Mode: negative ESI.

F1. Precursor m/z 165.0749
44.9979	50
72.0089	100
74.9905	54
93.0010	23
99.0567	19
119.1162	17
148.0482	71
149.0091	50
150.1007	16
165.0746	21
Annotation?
Mass differences fit NH3 to 148.0482. No formula scored well. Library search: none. RT 9.9 min. Energy setting: 35.

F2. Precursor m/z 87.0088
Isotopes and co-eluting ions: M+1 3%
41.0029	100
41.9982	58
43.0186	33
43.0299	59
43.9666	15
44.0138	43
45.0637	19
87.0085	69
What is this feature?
Ion formula C3H3O3-; adduct and structure open. RT 9.9 min. Energy setting: 35.

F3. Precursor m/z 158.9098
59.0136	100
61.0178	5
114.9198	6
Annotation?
Reads as inorganic or metal-containing ion. This scan alone may not settle the call. The spectrum may be mixed. RT 10.0 min. Energy setting: 35.

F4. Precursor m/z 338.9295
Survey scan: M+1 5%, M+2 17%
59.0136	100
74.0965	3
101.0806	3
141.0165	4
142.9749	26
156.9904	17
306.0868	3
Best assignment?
Reads as salt cluster ion (C5H10O10PK2-). RT 10.0 min. Energy setting: 35.

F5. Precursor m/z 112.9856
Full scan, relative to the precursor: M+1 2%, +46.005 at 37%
40.0189	3
68.9955	100	CF3- (CO2 lost)
What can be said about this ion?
Likely Trifluoroacetic acid, O=C(O)C(F)(F)F (C2HF3O2, [M-H]-). Class: Carboxylic acids and derivatives. RT 10.0 min. Energy setting: 35.
Ranked candidates for C2HF3O2 [M-H]-: Trifluoroacetic acid, O=C(O)C(F)(F)F (0.82) | none of these (0.18)

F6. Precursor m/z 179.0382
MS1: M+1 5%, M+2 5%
59.0136	100	C2H3O2-
Identity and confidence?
C6H11O4S-; most likely C6H12O4S as [M-H]-. No structure assigned. Class: Organooxygen compounds. This scan alone may not settle the call. RT 10.0 min. Energy setting: 35.
Ranked candidates for C6H12O4S [M-H]-: S5-methyl-5-thio-ribose, CSCC1OC(O)C(O)C1O (0.20) | 2-(hydroxymethyl)-5-methylsulfanyloxolane-3,4-diol, CSC1OC(CO)C(O)C1O (0.11) | 2-(hydroxymethyl)-5-sulfanyloxane-3,4-diol, OCC1OCC(S)C(O)C1O (0.03) | 2-(sulfanylmethyl)oxane-3,4,5-triol, OC1COC(CS)C(O)C1O (in silico) (0.03) | none of these (0.63)

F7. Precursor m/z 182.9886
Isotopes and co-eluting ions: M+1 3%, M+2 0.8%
40.0189	3
68.9955	100	CF3-
112.9853	37	C2F3O2- (CHF3 lost)
Which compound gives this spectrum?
Ion formula C3HF6O2-; adduct and structure open. Class: Organooxygen compounds. This scan alone may not settle the call. RT 10.0 min. Energy setting: 35.

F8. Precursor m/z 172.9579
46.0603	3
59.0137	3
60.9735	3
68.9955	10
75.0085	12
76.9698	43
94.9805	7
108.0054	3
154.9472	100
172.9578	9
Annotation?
Reads as inorganic or metal-containing ion. RT 10.0 min. Energy setting: 35.

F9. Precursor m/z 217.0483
59.0136	100	C2H3O2-
119.0167	4
174.9922	7
What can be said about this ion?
Likely Mannitol, OCC(O)C(O)C(O)C(O)CO or a close isomer (C6H14O6, [M+Cl]-). Class: Organooxygen compounds. The spectrum may be mixed. RT 10.0 min. Energy setting: 35.
Ranked candidates for C6H14O6 [M+Cl]-: Mannitol, OCC(O)C(O)C(O)C(O)CO (0.77) | 2-(hydroxymethyl)pentane-1,2,3,4,5-pentol, OCC(O)C(O)C(O)(CO)CO (0.04) | none of these (0.19)

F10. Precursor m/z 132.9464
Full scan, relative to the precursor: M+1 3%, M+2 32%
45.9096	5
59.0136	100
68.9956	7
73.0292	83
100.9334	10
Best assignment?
No formula scored well. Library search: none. RT 10.0 min. Energy setting: 35.

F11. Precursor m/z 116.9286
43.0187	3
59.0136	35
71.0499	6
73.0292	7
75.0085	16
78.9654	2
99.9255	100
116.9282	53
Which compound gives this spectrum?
No formula scored well. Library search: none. RT 10.0 min. Energy setting: 35.

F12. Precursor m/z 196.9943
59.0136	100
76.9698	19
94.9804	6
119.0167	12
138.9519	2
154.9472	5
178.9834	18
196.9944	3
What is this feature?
Mass differences fit H2O to 178.9834. Formula candidates: C5H9O4S2- (71% of fragment height). If right, neutral C5H10O4S2, [M-H]-. If C5H9O4S2-: fragments: 178.9834 C5H7O3S2-, 154.9472 C2H3O4S2-, 119.0167 C4H7O2S-, 94.9804 CH3O3S-, 76.9698 CHO2S-, 59.0136 C2H3O2-. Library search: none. RT 10.0 min. Energy setting: 35.

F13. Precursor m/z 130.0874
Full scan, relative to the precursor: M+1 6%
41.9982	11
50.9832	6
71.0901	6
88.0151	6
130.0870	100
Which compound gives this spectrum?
Ion formula C6H12NO2-; adduct and structure open. RT 10.0 min. Energy setting: 35.

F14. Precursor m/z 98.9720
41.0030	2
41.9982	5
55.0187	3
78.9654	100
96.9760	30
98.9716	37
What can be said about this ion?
Reads as inorganic or metal-containing ion. RT 10.0 min. Energy setting: 35.

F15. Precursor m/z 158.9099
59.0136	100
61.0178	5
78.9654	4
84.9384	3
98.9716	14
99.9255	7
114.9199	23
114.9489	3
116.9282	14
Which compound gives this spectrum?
Reads as inorganic or metal-containing ion. The spectrum may be mixed. RT 10.0 min. Energy setting: 35.

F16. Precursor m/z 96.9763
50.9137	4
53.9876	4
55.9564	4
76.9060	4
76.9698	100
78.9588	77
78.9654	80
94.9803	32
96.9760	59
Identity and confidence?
Reads as inorganic or metal-containing ion. RT 10.0 min. Energy setting: 35.

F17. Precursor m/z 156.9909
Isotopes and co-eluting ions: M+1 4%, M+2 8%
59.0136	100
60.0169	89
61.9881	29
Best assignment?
Mass differences fit H3PO4 to 59.0136. Low-mass fragments fit 59.0136 C2H3O2-. No formula scored well. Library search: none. RT 10.0 min. Energy setting: 35.

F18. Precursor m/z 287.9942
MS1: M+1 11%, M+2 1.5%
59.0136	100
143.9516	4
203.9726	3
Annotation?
Low-mass fragments fit 59.0136 C2H3O2-. Formula candidates: C8H8N3O5P2- (100% of fragment height). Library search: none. RT 10.1 min. Energy setting: 35.

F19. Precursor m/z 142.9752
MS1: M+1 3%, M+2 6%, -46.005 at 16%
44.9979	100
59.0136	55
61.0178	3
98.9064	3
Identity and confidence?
Reads as salt cluster ion (C3H4O4K-). RT 10.1 min. Energy setting: 35.

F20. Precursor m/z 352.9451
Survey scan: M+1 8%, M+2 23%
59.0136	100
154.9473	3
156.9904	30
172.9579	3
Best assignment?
Reads as salt cluster ion (C6H12O10PK2-). RT 10.1 min. Energy setting: 35.

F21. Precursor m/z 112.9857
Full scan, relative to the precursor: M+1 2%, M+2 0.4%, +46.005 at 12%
40.0189	3
68.9955	100	CF3- (CO2 lost)
Identity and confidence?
Likely Trifluoroacetic acid, O=C(O)C(F)(F)F (C2HF3O2, [M-H]-). Class: Carboxylic acids and derivatives. RT 10.1 min. Energy setting: 35.
Ranked candidates for C2HF3O2 [M-H]-: Trifluoroacetic acid, O=C(O)C(F)(F)F (0.82) | none of these (0.18)

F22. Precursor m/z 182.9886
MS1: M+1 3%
40.0189	3
68.9955	100	CF3-
112.9853	35	C2F3O2- (CHF3 lost)
Annotation?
Ion formula C3HF6O2-; adduct and structure open. Class: Organooxygen compounds. This scan alone may not settle the call. RT 10.1 min. Energy setting: 35.

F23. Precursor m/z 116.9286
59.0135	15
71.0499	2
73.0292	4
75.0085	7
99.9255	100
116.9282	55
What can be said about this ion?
No formula scored well. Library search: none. RT 10.1 min. Energy setting: 35.

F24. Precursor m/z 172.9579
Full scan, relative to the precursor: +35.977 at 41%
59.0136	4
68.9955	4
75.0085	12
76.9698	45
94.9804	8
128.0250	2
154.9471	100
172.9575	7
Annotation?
Reads as inorganic or metal-containing ion. RT 10.1 min. Energy setting: 35.

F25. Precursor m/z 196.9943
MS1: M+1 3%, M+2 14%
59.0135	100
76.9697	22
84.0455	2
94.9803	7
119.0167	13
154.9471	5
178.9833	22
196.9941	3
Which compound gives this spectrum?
Mass differences fit H2O to 178.9833. Formula candidates: C5H9O4S2- (79% of fragment height). If right, neutral C5H10O4S2, [M-H]-. If C5H9O4S2-: main product ions: 178.9833 C5H7O3S2-, 154.9471 C2H3O4S2-, 119.0167 C4H7O2S-, 94.9803 CH3O3S-, 76.9697 CHO2S-, 59.0135 C2H3O2-. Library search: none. RT 10.1 min. Energy setting: 35.

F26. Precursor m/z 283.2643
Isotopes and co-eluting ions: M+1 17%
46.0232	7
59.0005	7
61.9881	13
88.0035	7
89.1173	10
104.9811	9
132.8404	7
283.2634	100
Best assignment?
Tentative composition C18H35O2-. RT 10.1 min. Energy setting: 35.

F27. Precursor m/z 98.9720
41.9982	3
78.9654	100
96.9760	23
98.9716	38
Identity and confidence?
Reads as inorganic or metal-containing ion. RT 10.1 min. Energy setting: 35.

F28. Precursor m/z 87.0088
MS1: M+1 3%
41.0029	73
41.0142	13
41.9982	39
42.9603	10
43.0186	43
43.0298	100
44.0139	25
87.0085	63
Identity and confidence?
Ion formula C3H3O3-; adduct and structure open. RT 10.1 min. Energy setting: 35.

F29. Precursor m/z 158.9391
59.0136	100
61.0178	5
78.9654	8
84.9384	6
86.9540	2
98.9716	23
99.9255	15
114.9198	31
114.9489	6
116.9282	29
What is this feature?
No formula scored well. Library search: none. The spectrum may be mixed. RT 10.1 min. Energy setting: 35.

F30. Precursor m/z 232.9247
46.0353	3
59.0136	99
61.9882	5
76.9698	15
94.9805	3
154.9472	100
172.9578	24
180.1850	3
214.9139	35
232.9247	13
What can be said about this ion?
Reads as inorganic or metal-containing ion. RT 10.1 min. Energy setting: 35.

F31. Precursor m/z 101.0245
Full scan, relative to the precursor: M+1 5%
57.0343	53	C3H5O- (CO2 lost)
59.0136	92	C2H3O2- (C2H2O lost)
60.0169	100
80.9623	21
83.9308	13
98.9729	8
101.0243	10	C4H5O3- precursor
Annotation?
Ion formula C4H5O3-; adduct and structure open. This scan alone may not settle the call. RT 10.1 min. Energy setting: 35.

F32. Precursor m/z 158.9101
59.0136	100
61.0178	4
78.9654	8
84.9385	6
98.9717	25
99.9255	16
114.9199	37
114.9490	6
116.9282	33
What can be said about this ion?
Reads as inorganic or metal-containing ion. The spectrum may be mixed. RT 10.1 min. Energy setting: 35.

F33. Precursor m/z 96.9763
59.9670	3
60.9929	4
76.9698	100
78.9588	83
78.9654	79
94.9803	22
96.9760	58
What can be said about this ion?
Reads as inorganic or metal-containing ion. RT 10.1 min. Energy setting: 35.

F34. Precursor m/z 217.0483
59.0135	100	C2H3O2-
119.0166	3
174.9920	7
Which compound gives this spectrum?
Likely Mannitol, OCC(O)C(O)C(O)C(O)CO or a close isomer (C6H14O6, [M+Cl]-). Class: Organooxygen compounds. The spectrum may be mixed. RT 10.1 min. Energy setting: 35.
Ranked candidates for C6H14O6 [M+Cl]-: Mannitol, OCC(O)C(O)C(O)C(O)CO (0.77) | 2-(hydroxymethyl)pentane-1,2,3,4,5-pentol, OCC(O)C(O)C(O)(CO)CO (0.04) | none of these (0.19)

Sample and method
Sample origin: Homo sapiens
Mass spectrometer: Thermo Orbitrap Fusion Lumos Tribrid
Preparation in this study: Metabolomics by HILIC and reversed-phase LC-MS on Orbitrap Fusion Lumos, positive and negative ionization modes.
Method: HILIC negative mode
Health: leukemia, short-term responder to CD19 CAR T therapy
Material: CAR-T cells
Treatment: rapamycin (mTOR inhibitor)
Sample metadata: outcome: Short term responders
Dataset: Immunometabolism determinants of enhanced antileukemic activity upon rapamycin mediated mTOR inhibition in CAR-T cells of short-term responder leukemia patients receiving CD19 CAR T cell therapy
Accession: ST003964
